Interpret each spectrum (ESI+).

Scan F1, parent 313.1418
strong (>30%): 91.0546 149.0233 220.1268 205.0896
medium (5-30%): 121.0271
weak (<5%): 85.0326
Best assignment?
[M+H]+ of C19H20O4; probably Benzyl butyl phthalate, CCCCOC(=O)c1ccccc1C(=O)OCc1ccccc1 or a near isomer. (p = 0.79). It comes off at 116 s.
Chance of each structure for C19H20O4 [M+H]+: 50% Benzyl butyl phthalate, CCCCOC(=O)c1ccccc1C(=O)OCc1ccccc1; 50% other
Assigned peaks: 91.0546 C7H7+; 121.0271 C7H5O2+; 149.0233 C8H5O3+

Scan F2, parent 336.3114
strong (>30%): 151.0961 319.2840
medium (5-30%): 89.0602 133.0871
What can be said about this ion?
[M+NH4]+ of C18H38O4; probably Triethylene Glycol Monododecyl Ether, CCCCCCCCCCCCOCCOCCOCCO or a near isomer. Likely class: Organooxygen compounds. (p = 0.80). It comes off at 116 s.
Chance of each structure for C18H38O4 [M+NH4]+: 80% Triethylene Glycol Monododecyl Ether, CCCCCCCCCCCCOCCOCCOCCO; 3% 2-[2-[2-(10-methylundecoxy)ethoxy]ethoxy]ethanol, CC(C)CCCCCCCCCOCCOCCOCCO; 17% other
Assigned peaks: 151.0961 C6H15O4+; 319.2840 C18H39O4+ loss of NH3

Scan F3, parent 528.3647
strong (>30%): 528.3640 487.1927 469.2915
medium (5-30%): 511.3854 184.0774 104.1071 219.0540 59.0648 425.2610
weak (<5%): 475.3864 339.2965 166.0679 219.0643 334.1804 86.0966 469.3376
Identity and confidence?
Precursor loses C3H9N to 469.2915. Low-mass fragments fit 104.1071 C5H14NO+. It comes off at 116 s.

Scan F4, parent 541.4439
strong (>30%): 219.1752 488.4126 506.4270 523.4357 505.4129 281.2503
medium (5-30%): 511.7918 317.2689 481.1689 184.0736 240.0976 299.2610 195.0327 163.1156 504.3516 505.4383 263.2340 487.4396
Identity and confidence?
Tentative composition C32H61O6+. Another ion of the same compound would help confirm this. It comes off at 116 s.

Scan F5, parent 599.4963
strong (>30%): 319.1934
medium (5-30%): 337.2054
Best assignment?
Tentative composition C34H67N2O6+. Another ion of the same compound would help confirm this. It comes off at 117 s.

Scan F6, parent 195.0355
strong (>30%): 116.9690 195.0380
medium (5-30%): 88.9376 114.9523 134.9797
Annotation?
Likely inorganic or metal-containing ion. (p = 0.80). It comes off at 118 s.

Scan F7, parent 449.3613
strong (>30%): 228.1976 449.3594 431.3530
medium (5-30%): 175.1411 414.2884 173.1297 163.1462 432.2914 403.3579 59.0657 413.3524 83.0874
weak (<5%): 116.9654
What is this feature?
Tentative composition C28H49O4+. Another ion of the same compound would help confirm this. It comes off at 121 s.

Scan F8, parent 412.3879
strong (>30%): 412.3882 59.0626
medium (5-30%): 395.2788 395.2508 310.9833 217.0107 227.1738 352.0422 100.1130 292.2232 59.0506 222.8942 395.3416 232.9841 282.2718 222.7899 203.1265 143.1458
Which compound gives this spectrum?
Low-mass fragments fit 100.1130 C6H14N+, 59.0506 C3H7O+. It comes off at 123 s.

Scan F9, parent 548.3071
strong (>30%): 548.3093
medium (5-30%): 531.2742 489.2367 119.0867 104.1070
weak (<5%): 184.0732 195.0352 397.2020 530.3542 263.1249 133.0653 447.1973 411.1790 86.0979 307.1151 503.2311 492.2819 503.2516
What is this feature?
Precursor loses C3H9N to 489.2367. Low-mass fragments fit 119.0867 C9H11+, 104.1070 C5H14NO+, 86.0979 C5H12N+. It comes off at 124 s.

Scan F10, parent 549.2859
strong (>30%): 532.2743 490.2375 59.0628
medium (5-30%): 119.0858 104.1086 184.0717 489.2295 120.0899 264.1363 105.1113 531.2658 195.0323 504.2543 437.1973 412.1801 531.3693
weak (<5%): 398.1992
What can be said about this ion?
Low-mass fragments fit 119.0858 C9H11+, 104.1086 C5H14NO+. It comes off at 124 s.

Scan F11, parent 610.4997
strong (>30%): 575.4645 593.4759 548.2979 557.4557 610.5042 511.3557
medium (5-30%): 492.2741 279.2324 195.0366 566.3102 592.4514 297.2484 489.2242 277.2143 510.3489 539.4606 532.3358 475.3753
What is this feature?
Ion C36H68NO6+, likely [M+NH4]+ of C36H64O6; structure open. A better scan would help confirm this. (p = 0.85). It comes off at 125 s.
Assigned peaks: 277.2143 C18H29O2+; 279.2324 C18H31O2+; 557.4557 C36H61O4+ loss of 2 H2O + NH3; 575.4645 C36H63O5+ loss of H2O + NH3; 593.4759 C36H65O6+ loss of NH3; 610.5042 C36H68NO6+ precursor

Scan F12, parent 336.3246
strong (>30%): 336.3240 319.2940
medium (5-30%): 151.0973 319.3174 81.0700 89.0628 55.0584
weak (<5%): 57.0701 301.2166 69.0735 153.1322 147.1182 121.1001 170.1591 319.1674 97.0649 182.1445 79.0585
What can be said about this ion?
Tentative composition C22H42NO+. This spectrum alone may not be enough to confirm it. It comes off at 126 s.

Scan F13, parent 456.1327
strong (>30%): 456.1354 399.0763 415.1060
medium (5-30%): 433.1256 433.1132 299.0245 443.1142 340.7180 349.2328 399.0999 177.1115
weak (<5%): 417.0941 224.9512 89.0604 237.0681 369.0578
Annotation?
Tentative formulas, best first: C16H26NO14+ (55% of fragment height). It comes off at 126 s.

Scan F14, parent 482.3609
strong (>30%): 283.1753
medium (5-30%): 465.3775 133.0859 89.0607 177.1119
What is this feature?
Tentative composition C24H53NO6P+. It comes off at 126 s.

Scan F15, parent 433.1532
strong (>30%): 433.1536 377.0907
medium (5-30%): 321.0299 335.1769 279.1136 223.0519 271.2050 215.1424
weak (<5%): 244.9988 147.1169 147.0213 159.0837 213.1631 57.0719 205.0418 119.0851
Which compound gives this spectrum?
Precursor loses C4H8 to 377.0907, H3PO4 to 335.1769. Low-mass fragments fit 147.1169 C11H15+. It comes off at 129 s.

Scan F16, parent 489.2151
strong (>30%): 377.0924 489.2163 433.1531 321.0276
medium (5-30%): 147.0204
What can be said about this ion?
Tentative composition C23H39O7P2+. Another ion of the same compound would help confirm this. (p = 0.80). It comes off at 129 s.
Assigned peaks: 147.0204 C5H8O3P+; 321.0276 C11H15O7P2+; 377.0924 C15H23O7P2+; 433.1531 C19H31O7P2+ loss of C4H8; 489.2163 C23H39O7P2+ precursor

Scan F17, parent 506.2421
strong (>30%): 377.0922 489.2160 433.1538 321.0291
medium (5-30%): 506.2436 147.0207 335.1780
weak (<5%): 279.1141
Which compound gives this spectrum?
Ion C23H42NO7P2+, likely [M+NH4]+ of C23H38O7P2; structure open. (p = 0.81). It comes off at 129 s.
Chance of each structure for C23H38O7P2 [M+NH4]+: 18% CC(C)(C)c1cc(C(C)(C)C)c(OP2OCC3(CO2)COP(=O)(O)OC3)c(C(C)(C)C)c1 (in silico); 82% other
Assigned peaks: 147.0207 C5H8O3P+; 321.0291 C11H15O7P2+; 377.0922 C15H23O7P2+; 433.1538 C19H31O7P2+ loss of C4H11N; 489.2160 C23H39O7P2+ loss of NH3; 506.2436 C23H42NO7P2+ precursor

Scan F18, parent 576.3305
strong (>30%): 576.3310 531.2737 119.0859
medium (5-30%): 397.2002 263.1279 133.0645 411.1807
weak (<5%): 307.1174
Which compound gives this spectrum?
Precursor loses C2H7N to 531.2737. Low-mass fragments fit 119.0859 C9H11+. Tentative formulas, best first: C35H46NO6+ (97% of fragment height); C28H51NO9P+ (97% of fragment height). It comes off at 130 s.

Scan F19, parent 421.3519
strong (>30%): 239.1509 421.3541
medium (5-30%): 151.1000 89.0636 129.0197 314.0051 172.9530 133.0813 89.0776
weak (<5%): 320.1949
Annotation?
Tentative composition C23H49O6+. (p = 0.50). It comes off at 131 s.
Chance of each structure for C23H48O6 [M+H]+: 16% 2-[2-[2-[2-(2-tridecoxyethoxy)ethoxy]ethoxy]ethoxy]ethanol, CCCCCCCCCCCCCOCCOCCOCCOCCOCCO; 6% CCCCCCCCCC(CCC)OCCOCCOCCOCCOCCO; 78% other
Assigned peaks: 239.1509 C10H23O6+; 421.3541 C23H49O6+ precursor

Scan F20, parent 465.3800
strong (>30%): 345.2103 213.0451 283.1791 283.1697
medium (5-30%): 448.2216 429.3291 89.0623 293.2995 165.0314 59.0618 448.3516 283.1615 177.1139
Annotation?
Tentative composition C25H53O7+. Another ion of the same compound would help confirm this. It comes off at 131 s.

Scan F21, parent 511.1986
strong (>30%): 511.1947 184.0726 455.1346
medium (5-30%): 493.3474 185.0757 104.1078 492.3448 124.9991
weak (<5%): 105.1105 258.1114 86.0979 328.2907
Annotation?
Precursor loses C4H8 to 455.1346. Low-mass fragments fit 104.1078 C5H14NO+. It comes off at 132 s.

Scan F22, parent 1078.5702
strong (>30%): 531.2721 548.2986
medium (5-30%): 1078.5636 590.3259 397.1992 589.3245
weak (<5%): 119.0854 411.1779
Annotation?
Tentative composition C66H80NO12+. Another ion of the same compound would help confirm this. Much of the strong signal is not assigned to this ion. It comes off at 133 s.

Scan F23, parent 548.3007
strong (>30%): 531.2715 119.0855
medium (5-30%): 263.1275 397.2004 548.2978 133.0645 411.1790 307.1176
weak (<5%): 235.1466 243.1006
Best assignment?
Ion C33H42NO6+, likely [M+NH4]+ of C33H38O6; structure open. (p = 0.90). It comes off at 134 s.
Assigned peaks: 119.0855 C9H11+; 133.0645 C9H9O+; 235.1466 C18H19+; 263.1275 C15H19O4+; 307.1176 C16H19O6+; 397.2004 C24H29O5+; 411.1790 C24H27O6+; 531.2715 C33H39O6+ loss of NH3; 548.2978 C33H42NO6+ precursor

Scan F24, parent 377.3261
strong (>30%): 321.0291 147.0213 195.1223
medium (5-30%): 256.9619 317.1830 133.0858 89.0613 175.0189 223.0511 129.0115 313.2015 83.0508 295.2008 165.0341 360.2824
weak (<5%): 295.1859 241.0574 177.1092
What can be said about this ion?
Tentative composition C21H45O5+. It comes off at 136 s.

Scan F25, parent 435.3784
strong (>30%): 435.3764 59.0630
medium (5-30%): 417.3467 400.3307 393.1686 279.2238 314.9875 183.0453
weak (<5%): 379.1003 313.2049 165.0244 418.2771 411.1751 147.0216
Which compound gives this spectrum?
Tentative composition C23H51N2O5+. Another ion of the same compound would help confirm this. It comes off at 139 s.

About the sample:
Sample origin: Homo sapiens
Run details: time: baseline; material: serum; treatment: before aromatase inhibitor therapy; method: positive mode; clinical group: no significant arthralgia, stayed on therapy
Project: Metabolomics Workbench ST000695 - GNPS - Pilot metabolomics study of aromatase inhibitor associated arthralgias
